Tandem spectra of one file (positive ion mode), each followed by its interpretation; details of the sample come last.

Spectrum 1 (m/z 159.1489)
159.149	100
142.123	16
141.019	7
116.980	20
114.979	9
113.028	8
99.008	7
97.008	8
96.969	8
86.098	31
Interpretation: Ion C8H19N2O+, likely [M+H]+ of C8H18N2O; structure open. RT = 0.5 min

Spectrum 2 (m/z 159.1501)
159.148	100	precursor
148.975	10
142.122	43	C8H16NO+ loss of NH3
142.084	10
141.093	7
135.010	9
106.991	8
103.121	7
86.096	35	C5H12N+ loss of C3H7NO
86.059	10	C4H8NO+ loss of C4H11N
Interpretation: Ion C8H19N2O+, likely [M+H]+ of C8H18N2O; structure open. RT = 0.6 min.
Chance of each structure for C8H18N2O [M+H]+: C3:0 Cadaverine, CCC(=O)NCCCCCN: 0.18; something else: 0.82

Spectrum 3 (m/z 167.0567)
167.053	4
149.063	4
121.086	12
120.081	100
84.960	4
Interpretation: Ion formula probably C6H7N4O2+. The call may need more than this one scan. Some main peaks are unassigned, so the spectrum may be mixed. RT = 1.1 min

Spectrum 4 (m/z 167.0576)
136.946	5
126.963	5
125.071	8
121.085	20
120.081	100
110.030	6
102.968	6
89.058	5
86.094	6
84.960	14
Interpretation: Ion formula probably C6H7N4O2+. Some main peaks are unassigned, so the spectrum may be mixed. RT = 1.1 min

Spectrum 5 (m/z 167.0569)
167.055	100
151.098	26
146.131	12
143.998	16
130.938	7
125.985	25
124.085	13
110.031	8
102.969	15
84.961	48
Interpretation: Ion formula probably C6H7N4O2+. The call may need more than this one scan. Some main peaks are unassigned, so the spectrum may be mixed. RT = 1.2 min

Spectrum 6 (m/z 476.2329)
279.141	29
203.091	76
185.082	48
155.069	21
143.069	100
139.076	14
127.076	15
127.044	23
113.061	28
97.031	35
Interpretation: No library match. No formula scored well. Fragments with one fitting formula: 127.076 C7H11O2+. RT = 1.5 min

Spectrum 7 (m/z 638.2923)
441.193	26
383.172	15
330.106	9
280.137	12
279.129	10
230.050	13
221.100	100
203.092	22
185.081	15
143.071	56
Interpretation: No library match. No formula scored well. Fragments with one fitting formula: 143.071 C7H11O3+. RT = 1.5 min

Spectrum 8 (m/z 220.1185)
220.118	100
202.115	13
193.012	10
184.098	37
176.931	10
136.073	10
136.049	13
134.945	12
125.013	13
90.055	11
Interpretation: Ion C9H18NO5+, likely [M+H]+ of C9H17NO5; structure open. RT = 1.5 min

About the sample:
Species: Homo sapiens
Instrument: maXis
Study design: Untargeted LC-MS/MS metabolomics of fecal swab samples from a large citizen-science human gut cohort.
Material: feces
Clinical group: healthy
Extract: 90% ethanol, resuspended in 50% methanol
Project: AmericanGut3K dataset
MassIVE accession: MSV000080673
